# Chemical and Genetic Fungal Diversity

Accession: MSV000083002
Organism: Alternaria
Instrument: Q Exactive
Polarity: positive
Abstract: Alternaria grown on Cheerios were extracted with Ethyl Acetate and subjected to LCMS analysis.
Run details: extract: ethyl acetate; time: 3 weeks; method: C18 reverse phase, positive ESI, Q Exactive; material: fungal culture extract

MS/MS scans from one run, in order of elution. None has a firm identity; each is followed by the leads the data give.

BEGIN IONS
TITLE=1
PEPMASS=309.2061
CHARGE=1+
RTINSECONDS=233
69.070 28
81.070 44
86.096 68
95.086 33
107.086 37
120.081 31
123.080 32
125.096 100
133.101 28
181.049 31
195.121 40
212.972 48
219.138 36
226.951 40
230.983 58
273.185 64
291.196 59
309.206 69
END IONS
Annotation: Precursor loses H2O to 291.196, 2 H2O to 273.185. By mass alone: 133.101 C10H13+, 125.096 C8H13O+, 123.080 C8H11O+, 120.081 C8H10N+, 107.086 C8H11+, 95.086 C7H11+, 86.096 C5H12N+, 81.070 C6H9+, 69.070 C5H9+. Commonly read as 120.081 (phenylalanine immonium), 86.096 (leucine or isoleucine immonium), though other structures fit.

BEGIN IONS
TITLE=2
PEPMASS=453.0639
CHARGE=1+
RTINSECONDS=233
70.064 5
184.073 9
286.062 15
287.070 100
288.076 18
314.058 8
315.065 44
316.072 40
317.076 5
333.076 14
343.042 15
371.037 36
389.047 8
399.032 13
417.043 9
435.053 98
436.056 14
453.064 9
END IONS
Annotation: Ion C23H17O8S+, likely [M+H]+ of C23H16O8S; structure open.
Fragment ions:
- 286.062 = C19H10O3+•
- 287.070 = C19H11O3+
- 315.065 = C20H11O4+
- 316.072 = C20H12O4+•
- 333.076 = C20H13O5+
- 343.042 = C21H11O3S+
- 389.047 = C22H13O5S+
- 417.043 = C23H13O6S+
- 435.053 = C23H15O7S+
- 453.064 = precursor

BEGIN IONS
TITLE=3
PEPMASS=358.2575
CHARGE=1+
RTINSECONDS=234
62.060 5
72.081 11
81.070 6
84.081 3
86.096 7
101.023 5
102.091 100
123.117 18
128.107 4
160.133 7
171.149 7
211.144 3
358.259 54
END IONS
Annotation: Ion formula probably C19H36NO5+.
Fragment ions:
- 62.060 = C2H8NO+
- 72.081 = C4H10N+
- 81.070 = C6H9+
- 86.096 = C5H12N+
- 101.023 = C4H5O3+
- 102.091 = C5H12NO+
- 123.117 = C9H15+
- 160.133 = C8H18NO2+
- 358.259 = precursor
Chance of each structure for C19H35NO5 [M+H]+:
- CCCCOC(=O)CCC(=O)OC1CC(C)(C)N(CCO)C(C)(C)C1 (in silico), p=0.12
- none of these, p=0.88

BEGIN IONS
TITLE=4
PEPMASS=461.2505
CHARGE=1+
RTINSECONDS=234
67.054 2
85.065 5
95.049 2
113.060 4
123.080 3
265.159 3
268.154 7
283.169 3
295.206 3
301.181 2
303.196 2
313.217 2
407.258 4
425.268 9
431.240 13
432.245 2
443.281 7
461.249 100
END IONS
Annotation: Precursor loses CH2O to 431.240. By mass alone: 123.080 C8H11O+, 113.060 C6H9O2+, 95.049 C6H7O+, 85.065 C5H9O+, 67.054 C5H7+.

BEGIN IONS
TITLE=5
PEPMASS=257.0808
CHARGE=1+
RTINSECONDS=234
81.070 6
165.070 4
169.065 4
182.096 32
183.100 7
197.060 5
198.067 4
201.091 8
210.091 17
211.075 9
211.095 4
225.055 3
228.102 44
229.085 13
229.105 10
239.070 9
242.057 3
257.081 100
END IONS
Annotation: Composition C15H13O4+; not identified further.

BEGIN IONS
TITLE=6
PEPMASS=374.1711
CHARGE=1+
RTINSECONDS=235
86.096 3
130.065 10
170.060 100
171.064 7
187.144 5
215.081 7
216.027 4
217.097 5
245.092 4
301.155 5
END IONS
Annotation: Ion formula probably C19H24N3O5+. A better scan would help confirm this.
Fragment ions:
- 130.065 = C9H8N+
- 170.060 = C11H8NO+
- 187.144 = C9H19N2O2+
- 215.081 = C12H11N2O2+
- 217.097 = C12H13N2O2+
- 301.155 = C17H21N2O3+

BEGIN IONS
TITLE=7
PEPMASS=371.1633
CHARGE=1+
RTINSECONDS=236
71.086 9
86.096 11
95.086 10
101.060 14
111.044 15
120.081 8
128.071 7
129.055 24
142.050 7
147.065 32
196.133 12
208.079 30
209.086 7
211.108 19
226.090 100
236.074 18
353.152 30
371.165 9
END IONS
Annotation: Precursor loses H2O to 353.152. Candidate ion formulas, none certain: C17H27N2O5S+, score 0.81. The first would be C17H26N2O5S as [M+H]+. Under C17H27N2O5S+: peaks explained: 353.152 C17H25N2O4S+, 236.074 C12H14NO2S+, 226.090 C11H16NO2S+, 211.108 C10H15N2O3+, 208.079 C11H14NOS+, 196.133 C11H18NO2+, 147.065 C6H11O4+, 142.050 C6H8NO3+, 129.055 C6H9O3+, 128.071 C6H10NO2+, 120.081 C8H10N+, 111.044 C6H7O2+, 101.060 C5H9O2+, 95.086 C7H11+, 86.096 C5H12N+, 71.086 C5H11+.

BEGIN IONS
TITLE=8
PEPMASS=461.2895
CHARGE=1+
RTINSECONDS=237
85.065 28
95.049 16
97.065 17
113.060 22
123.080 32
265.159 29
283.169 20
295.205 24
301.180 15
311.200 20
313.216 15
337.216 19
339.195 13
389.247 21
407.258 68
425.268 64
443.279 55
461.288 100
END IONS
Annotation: Precursor loses H2O to 443.279, 2 H2O to 425.268, 3 H2O to 407.258. By mass alone: 123.080 C8H11O+, 113.060 C6H9O2+, 97.065 C6H9O+, 95.049 C6H7O+, 85.065 C5H9O+.

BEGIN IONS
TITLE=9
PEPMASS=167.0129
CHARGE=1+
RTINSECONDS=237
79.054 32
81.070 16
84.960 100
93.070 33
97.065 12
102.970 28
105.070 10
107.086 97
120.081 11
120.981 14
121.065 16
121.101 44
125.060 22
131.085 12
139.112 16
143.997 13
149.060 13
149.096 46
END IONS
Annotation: Reads as calcium adduct ion (CaC5H7N2O2+). A better scan would help confirm this.

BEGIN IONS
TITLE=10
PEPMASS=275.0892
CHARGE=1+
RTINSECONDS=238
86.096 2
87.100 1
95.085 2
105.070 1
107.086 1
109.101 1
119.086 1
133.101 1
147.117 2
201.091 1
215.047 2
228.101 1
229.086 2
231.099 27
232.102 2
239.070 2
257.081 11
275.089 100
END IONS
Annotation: Ion C13H16NaO5+, likely [M+Na]+ of C13H16O5; structure open. Another ion of the same compound would help confirm this.
Fragment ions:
- 95.085 = C7H11+
- 105.070 = C8H9+
- 107.086 = C8H11+
- 109.101 = C8H13+
- 119.086 = C9H11+
- 133.101 = C10H13+
- 147.117 = C11H15+
- 201.091 = C13H13O2+
- 231.099 = C12H16NaO3+
- 275.089 = precursor

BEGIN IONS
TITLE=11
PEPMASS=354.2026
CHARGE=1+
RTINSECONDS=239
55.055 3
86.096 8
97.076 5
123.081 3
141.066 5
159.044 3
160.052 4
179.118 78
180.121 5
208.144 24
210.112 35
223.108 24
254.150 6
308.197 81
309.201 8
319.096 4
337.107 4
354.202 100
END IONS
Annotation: Precursor loses CH2O2 to 308.197, C6H10O4 to 208.144. Candidate ion formulas, none certain: C17H28N3O5+, score 0.69. The first would be C17H27N3O5 as [M+H]+. Under C17H28N3O5+: fragment formulas: 308.197 C16H26N3O3+, 254.150 C12H20N3O3+, 223.108 C11H15N2O3+, 210.112 C11H16NO3+, 208.144 C11H18N3O+, 179.118 C10H15N2O+, 141.066 C6H9N2O2+, 123.081 C8H11O+, 97.076 C5H9N2+, 86.096 C5H12N+.

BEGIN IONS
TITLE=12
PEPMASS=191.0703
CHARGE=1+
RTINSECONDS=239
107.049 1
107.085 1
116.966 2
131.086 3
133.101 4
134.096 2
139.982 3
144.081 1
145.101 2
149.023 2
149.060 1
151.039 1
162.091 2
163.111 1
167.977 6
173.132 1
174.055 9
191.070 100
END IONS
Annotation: Ion formula probably C11H11O3+. A better scan would help confirm this.

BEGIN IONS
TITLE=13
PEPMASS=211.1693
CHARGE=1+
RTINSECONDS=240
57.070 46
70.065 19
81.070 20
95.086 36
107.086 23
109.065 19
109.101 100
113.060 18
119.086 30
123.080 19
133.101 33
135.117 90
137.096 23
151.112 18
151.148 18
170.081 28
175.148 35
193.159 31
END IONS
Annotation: Precursor loses H2O to 193.159, 2 H2O to 175.148, C2H4O2 to 151.148. By mass alone: 151.148 C11H19+, 151.112 C10H15O+, 137.096 C9H13O+, 135.117 C10H15+, 123.080 C8H11O+, 113.060 C6H9O2+, 109.101 C8H13+, 109.065 C7H9O+, 107.086 C8H11+, 95.086 C7H11+, 81.070 C6H9+, 57.070 C4H9+.

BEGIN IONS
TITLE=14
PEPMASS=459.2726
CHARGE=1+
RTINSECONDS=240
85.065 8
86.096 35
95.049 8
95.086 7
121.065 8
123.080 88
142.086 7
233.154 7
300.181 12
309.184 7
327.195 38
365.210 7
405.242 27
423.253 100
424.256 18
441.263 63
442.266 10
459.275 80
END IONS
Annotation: Precursor loses H2O to 441.263, 2 H2O to 423.253, 3 H2O to 405.242. By mass alone: 142.086 C7H12NO2+, 123.080 C8H11O+, 121.065 C8H9O+, 95.086 C7H11+, 95.049 C6H7O+, 86.096 C5H12N+, 85.065 C5H9O+. Commonly read as 86.096 (leucine or isoleucine immonium), though other structures fit.

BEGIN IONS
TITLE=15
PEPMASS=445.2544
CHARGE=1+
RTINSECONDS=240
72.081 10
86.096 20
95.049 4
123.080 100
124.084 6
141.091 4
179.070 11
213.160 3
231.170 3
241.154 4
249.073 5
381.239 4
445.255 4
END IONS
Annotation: Candidate ion formulas, none certain: C21H37N2O8+, score 0.74. The first would be C21H36N2O8 as [M+H]+. Under C21H37N2O8+: main product ions: 241.154 C12H21N2O3+, 179.070 C10H11O3+, 123.080 C8H11O+, 86.096 C5H12N+, 72.081 C4H10N+.

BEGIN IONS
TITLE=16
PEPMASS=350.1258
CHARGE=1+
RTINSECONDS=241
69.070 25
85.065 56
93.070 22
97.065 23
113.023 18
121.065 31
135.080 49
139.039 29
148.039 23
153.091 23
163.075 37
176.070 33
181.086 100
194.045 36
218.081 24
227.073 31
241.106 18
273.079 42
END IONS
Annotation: Ion formula probably C14H24NO7S+.
Fragment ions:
- 69.070 = C5H9+
- 85.065 = C5H9O+
- 93.070 = C7H9+
- 97.065 = C6H9O+
- 113.023 = C5H5O3+
- 121.065 = C8H9O+
- 135.080 = C9H11O+
- 139.039 = C7H7O3+
- 153.091 = C9H13O2+
- 163.075 = C10H11O2+
- 176.070 = C10H10NO2+
- 181.086 = C10H13O3+
- 218.081 = C12H12NO3+
- 227.073 = C11H15O3S+
- 241.106 = C12H17O5+
- 273.079 = C12H17O5S+

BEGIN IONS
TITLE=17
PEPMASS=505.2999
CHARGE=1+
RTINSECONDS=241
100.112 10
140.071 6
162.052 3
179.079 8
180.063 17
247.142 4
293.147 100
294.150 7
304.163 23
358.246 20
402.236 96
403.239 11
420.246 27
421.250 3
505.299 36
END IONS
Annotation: Ion C24H42N4NaO6+, likely [M+Na]+ of C24H42N4O6; structure open.
Fragment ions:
- 100.112 = C6H14N+
- 140.071 = C7H10NO2+
- 179.079 = C7H12N2NaO2+
- 180.063 = C7H11NNaO3+
- 293.147 = C13H22N2NaO4+
- 304.163 = C14H23N3NaO3+
- 358.246 = C19H33N3NaO2+
- 402.236 = C20H33N3NaO4+
- 420.246 = C20H35N3NaO5+
- 505.299 = precursor
Chance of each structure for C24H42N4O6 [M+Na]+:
- CCC(C)C(NC(=O)C1CCCN1C(C)=O)C(=O)N(C)C(C(=O)N(C)C(C)C(=O)O)C(C)CC (in silico), p=0.13
- none of these, p=0.87

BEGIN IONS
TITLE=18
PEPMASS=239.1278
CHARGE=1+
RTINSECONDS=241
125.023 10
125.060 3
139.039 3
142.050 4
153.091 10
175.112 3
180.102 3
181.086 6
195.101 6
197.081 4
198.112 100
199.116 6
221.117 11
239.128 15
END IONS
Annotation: Ion C13H19O4+, likely [M+H]+ of C13H18O4; structure open. Some main peaks are unassigned, so the spectrum may be mixed.

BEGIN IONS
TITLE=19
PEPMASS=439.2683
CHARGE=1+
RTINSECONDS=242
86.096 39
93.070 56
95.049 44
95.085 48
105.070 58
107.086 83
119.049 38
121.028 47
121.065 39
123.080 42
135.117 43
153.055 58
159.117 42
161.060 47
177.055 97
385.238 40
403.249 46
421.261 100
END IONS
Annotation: Precursor loses 2 H2O to 403.249, 3 H2O to 385.238. By mass alone: 159.117 C12H15+, 153.055 C8H9O3+, 135.117 C10H15+, 123.080 C8H11O+, 121.065 C8H9O+, 107.086 C8H11+, 105.070 C8H9+, 95.085 C7H11+, 95.049 C6H7O+, 93.070 C7H9+, 86.096 C5H12N+. Commonly read as 86.096 (leucine or isoleucine immonium), though other structures fit.

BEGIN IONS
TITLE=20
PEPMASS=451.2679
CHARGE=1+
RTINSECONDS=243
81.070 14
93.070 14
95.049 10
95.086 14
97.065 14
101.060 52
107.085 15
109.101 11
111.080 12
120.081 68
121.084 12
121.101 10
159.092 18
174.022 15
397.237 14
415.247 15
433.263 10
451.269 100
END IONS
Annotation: Precursor loses 2 H2O to 415.247, 3 H2O to 397.237. By mass alone: 159.092 C10H11N2+, 121.101 C9H13+, 120.081 C8H10N+, 111.080 C7H11O+, 109.101 C8H13+, 107.085 C8H11+, 101.060 C5H9O2+, 97.065 C6H9O+, 95.086 C7H11+, 95.049 C6H7O+, 93.070 C7H9+, 81.070 C6H9+. Commonly read as 159.092 (tryptophan immonium), 120.081 (phenylalanine immonium), though other structures fit.

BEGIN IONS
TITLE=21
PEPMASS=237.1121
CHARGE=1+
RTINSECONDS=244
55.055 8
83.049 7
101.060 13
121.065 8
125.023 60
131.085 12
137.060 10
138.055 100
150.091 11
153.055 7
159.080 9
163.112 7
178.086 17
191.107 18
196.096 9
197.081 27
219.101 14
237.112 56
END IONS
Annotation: Ion C13H17O4+, likely [M+H]+ of C13H16O4; structure open.
Fragment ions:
- 55.055 = C4H7+
- 83.049 = C5H7O+
- 101.060 = C5H9O2+
- 121.065 = C8H9O+
- 125.023 = C6H5O3+
- 131.085 = C10H11+
- 137.060 = C8H9O2+
- 153.055 = C8H9O3+
- 159.080 = C11H11O+
- 163.112 = C11H15O+
- 191.107 = C12H15O2+
- 197.081 = C10H13O4+
- 219.101 = C13H15O3+
- 237.112 = precursor
Chance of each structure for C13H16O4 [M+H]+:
- 6-[(3E,5E)-2-hydroxyhepta-3,5-dienyl]-4-methoxypyran-2-one, CC=CC=CC(O)Cc1cc(OC)cc(=O)o1, p=0.07
- CC=CC=CC(O)Cc1cc(O)c(C)c(=O)o1, p=0.05
- Xylariaopyrone G, CCC1CCC=C(c2cc(OC)cc(=O)o2)O1, p=0.04
- none of these, p=0.84

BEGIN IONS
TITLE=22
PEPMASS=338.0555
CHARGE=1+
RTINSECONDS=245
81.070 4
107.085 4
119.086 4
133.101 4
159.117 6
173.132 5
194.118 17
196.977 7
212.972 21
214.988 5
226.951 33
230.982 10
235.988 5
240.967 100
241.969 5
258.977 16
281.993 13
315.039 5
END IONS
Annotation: Likely inorganic or metal-containing ion. A better scan would help confirm this.

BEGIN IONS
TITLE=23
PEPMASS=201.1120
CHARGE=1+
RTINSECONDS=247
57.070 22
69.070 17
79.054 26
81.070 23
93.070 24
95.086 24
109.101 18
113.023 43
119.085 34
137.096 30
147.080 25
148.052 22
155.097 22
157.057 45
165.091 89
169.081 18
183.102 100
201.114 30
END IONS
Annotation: Ion C10H17O4+, likely [M+H]+ of C10H16O4; structure open.
Fragment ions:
- 57.070 = C4H9+
- 69.070 = C5H9+
- 79.054 = C6H7+
- 81.070 = C6H9+
- 93.070 = C7H9+
- 95.086 = C7H11+
- 109.101 = C8H13+
- 113.023 = C5H5O3+
- 119.085 = C9H11+
- 137.096 = C9H13O+
- 147.080 = C10H11O+
- 165.091 = C10H13O2+
- 183.102 = C10H15O3+
- 201.114 = precursor

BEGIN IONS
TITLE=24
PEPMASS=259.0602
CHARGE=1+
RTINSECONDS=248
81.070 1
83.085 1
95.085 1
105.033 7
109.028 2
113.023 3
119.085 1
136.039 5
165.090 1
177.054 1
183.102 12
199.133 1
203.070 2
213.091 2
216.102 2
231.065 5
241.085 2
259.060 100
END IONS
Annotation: Ion formula probably C14H11O5+.

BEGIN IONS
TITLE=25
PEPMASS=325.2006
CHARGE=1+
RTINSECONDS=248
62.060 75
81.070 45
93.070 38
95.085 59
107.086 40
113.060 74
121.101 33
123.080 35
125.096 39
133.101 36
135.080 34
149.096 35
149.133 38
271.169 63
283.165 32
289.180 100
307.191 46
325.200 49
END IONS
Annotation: Precursor loses H2O to 307.191, 2 H2O to 289.180, 3 H2O to 271.169. By mass alone: 149.133 C11H17+, 149.096 C10H13O+, 135.080 C9H11O+, 133.101 C10H13+, 125.096 C8H13O+, 123.080 C8H11O+, 121.101 C9H13+, 113.060 C6H9O2+, 107.086 C8H11+, 95.085 C7H11+, 93.070 C7H9+, 81.070 C6H9+, 62.060 C2H8NO+.
